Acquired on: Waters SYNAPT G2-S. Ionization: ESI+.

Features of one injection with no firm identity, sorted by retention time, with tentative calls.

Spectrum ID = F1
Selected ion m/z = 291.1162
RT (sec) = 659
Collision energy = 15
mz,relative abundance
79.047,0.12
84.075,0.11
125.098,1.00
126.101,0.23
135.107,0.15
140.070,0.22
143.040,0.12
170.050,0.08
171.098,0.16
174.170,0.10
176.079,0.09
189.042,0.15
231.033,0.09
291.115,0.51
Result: No confident formula. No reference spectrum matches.

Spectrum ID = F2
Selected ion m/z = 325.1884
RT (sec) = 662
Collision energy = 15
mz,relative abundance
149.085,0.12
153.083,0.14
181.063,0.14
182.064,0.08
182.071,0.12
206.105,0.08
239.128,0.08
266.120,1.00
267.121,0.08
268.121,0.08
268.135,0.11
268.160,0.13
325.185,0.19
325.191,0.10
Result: Ranked ion formulas (unconfirmed): C20H25N2O2+ (score 0.21, explains 59%). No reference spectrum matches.

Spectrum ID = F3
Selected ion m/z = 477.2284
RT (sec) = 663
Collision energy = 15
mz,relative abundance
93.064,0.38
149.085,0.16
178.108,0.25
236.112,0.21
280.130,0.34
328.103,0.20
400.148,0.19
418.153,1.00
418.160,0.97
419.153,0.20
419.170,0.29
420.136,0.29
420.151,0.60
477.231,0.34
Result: Neutral losses: C3H9N to 418.153. No confident formula. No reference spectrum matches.

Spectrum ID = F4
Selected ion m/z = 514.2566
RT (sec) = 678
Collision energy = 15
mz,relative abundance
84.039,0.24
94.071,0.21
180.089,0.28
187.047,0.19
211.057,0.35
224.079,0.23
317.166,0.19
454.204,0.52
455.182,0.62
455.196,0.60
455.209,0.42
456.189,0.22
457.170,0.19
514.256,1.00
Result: Neutral losses: C3H9N to 455.182. No confident formula. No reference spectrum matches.

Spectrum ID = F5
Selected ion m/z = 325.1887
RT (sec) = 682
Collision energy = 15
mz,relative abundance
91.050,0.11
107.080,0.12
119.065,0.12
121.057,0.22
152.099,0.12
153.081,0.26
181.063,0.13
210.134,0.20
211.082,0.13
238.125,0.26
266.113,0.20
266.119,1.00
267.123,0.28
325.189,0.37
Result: Neutral losses: C3H9N to 266.113. By mass alone: 107.080 C3H11N2O2+. No confident formula. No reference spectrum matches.

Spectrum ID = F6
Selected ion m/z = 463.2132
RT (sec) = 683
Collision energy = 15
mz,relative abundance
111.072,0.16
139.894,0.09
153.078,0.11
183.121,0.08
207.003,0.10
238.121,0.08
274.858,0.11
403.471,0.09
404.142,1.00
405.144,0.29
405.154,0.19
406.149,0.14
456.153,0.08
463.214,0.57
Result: Neutral losses: C3H9N to 404.142. No confident formula. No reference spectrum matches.

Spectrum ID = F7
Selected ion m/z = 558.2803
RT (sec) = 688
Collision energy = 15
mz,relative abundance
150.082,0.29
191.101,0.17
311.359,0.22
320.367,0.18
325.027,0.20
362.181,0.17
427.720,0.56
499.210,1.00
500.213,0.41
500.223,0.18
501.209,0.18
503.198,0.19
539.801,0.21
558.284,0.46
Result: Neutral losses: C3H9N to 499.210. No confident formula. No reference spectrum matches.

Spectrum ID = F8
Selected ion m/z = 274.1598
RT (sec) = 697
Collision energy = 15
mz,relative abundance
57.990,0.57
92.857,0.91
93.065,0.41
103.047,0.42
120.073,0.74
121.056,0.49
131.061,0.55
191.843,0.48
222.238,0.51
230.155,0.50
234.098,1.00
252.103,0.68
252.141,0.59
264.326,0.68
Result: No confident formula. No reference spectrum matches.

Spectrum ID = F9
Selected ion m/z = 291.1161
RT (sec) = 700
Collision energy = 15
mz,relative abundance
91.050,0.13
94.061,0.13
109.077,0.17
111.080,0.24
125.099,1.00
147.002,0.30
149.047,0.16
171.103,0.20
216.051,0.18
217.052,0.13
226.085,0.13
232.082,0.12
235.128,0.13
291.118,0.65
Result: By mass alone: 109.077 C6H9N2+. No confident formula. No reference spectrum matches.

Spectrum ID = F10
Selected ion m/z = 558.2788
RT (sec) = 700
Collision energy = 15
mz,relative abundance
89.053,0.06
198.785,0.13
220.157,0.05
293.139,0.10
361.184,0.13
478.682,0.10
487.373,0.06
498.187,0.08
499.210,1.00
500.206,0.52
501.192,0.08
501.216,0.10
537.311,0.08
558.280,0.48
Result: Ranked ion formulas (unconfirmed): C27H45NO9P+ (score 0.17, explains 61%). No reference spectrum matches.

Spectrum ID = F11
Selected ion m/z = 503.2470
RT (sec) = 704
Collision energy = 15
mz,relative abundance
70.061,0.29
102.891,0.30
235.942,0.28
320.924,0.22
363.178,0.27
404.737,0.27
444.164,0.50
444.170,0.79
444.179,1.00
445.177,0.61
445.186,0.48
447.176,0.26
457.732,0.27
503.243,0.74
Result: Neutral losses: C3H9N to 444.170. No confident formula. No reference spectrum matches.

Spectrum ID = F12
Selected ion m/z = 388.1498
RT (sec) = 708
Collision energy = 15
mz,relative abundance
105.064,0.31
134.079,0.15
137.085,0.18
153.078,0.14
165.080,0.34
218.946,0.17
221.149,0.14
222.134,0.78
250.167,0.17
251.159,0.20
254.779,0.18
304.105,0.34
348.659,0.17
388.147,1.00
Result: By mass alone: 134.079 C5H12NO3+, 105.064 C3H9N2O2+. No confident formula. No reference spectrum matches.

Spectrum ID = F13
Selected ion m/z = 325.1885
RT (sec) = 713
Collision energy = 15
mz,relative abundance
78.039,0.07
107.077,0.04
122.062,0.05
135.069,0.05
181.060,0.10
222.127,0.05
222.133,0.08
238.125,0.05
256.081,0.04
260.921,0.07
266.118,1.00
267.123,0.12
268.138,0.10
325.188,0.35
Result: Ranked ion formulas (unconfirmed): C20H25N2O2+ (score 0.17, explains 49%). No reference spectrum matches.

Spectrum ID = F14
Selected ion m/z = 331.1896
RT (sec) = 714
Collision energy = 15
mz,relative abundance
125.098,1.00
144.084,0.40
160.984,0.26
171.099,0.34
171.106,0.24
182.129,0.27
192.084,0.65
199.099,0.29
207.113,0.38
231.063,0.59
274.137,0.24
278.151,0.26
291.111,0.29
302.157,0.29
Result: Tentative composition C20H27O4+. Some main peaks are unassigned, so the spectrum may be mixed.

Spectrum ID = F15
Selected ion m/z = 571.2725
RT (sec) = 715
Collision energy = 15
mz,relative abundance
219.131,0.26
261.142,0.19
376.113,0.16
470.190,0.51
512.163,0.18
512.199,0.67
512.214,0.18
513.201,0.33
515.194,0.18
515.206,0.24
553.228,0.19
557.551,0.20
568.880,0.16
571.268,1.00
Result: Neutral losses: C4H8 to 515.206, C3H9N to 512.199. No confident formula. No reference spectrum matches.

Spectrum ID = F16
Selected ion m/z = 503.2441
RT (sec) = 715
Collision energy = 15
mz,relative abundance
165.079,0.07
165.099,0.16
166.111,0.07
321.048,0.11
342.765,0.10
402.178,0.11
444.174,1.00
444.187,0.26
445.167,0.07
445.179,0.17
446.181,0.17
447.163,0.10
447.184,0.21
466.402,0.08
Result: Neutral losses: C4H8 to 447.184, C3H9N to 444.174. No confident formula. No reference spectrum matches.

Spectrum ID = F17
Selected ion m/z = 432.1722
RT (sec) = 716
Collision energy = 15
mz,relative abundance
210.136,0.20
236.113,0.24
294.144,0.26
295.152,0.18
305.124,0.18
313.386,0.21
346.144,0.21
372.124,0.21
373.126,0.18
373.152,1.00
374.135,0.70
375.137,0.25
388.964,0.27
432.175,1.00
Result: Ranked ion formulas (unconfirmed): C22H24F2N3O4+ (score 0.10, explains 86%). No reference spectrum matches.

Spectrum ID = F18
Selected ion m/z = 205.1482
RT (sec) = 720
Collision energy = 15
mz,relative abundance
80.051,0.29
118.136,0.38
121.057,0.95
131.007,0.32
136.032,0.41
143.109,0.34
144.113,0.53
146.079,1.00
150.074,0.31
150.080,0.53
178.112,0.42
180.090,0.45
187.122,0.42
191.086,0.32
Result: By mass alone: 80.051 C5H6N+. No confident formula. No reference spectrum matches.

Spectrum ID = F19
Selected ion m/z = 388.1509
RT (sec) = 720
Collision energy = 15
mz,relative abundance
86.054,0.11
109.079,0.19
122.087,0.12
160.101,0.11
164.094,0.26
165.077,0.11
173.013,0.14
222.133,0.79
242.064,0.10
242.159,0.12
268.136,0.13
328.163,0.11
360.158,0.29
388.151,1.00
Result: Neutral losses: CO to 360.158. Ranked ion formulas (unconfirmed): C17H27NO7P+ (score 0.12, explains 79%). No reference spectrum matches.

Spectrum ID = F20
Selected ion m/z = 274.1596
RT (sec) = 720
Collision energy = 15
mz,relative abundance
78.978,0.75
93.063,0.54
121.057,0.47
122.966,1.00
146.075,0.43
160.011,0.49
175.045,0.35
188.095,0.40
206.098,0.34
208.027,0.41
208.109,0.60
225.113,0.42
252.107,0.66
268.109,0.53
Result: Neutral losses: C5H8 to 206.098. No confident formula. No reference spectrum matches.

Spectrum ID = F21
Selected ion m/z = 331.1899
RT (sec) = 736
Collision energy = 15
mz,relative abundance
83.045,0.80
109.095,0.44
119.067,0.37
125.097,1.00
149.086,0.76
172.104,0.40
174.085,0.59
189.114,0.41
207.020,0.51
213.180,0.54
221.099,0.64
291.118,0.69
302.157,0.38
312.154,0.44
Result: Tentative composition C20H27O4+. Some main peaks are unassigned, so the spectrum may be mixed.

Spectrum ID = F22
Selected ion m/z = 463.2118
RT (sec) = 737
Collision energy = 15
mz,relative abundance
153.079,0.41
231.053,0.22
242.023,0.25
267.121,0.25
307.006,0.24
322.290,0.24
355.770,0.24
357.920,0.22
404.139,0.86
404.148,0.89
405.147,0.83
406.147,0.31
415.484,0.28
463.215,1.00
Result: Neutral losses: C3H9N to 404.139. No confident formula. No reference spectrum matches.

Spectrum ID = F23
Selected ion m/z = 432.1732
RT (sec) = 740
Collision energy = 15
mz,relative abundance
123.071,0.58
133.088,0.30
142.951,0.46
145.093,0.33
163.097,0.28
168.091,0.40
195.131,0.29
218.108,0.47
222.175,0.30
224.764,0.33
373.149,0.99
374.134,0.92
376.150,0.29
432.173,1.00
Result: No confident formula. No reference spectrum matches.

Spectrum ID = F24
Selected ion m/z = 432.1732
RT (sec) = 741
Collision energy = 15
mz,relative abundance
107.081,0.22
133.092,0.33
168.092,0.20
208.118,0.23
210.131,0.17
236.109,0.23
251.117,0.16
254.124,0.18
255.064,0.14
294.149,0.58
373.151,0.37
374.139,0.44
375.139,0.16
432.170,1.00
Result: No confident formula. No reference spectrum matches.

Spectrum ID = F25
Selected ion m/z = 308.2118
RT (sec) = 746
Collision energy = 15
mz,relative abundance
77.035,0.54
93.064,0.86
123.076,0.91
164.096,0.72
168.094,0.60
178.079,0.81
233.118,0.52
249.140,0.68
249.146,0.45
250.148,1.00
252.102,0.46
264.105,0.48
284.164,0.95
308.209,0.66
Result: Neutral losses: C3H9N to 249.140. No confident formula. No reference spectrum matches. The spectrum may be mixed.

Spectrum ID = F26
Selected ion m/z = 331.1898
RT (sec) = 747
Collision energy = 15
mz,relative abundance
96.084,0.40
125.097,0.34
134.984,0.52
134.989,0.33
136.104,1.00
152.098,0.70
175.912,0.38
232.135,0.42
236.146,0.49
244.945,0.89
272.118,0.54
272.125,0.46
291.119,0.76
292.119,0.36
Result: Neutral losses: C3H9N to 272.118. No confident formula. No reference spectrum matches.

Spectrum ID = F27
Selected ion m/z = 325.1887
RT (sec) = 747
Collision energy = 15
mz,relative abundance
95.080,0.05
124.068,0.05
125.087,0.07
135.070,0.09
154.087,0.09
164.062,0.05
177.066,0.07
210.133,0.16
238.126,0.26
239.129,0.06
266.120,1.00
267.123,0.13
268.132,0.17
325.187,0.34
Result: Ranked ion formulas (unconfirmed): C20H25N2O2+ (score 0.30, explains 62%). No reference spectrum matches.

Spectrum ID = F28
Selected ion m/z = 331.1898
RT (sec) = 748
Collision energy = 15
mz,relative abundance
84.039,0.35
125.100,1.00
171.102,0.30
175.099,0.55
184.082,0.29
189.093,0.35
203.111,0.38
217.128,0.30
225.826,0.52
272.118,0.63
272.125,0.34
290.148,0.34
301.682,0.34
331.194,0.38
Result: Neutral losses: C3H9N to 272.118. No confident formula. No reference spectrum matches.

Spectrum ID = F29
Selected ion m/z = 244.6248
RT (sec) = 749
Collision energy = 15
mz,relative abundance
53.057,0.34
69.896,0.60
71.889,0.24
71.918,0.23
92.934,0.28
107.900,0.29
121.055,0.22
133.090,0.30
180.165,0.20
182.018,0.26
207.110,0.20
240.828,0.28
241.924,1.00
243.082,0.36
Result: No confident formula. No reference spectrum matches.
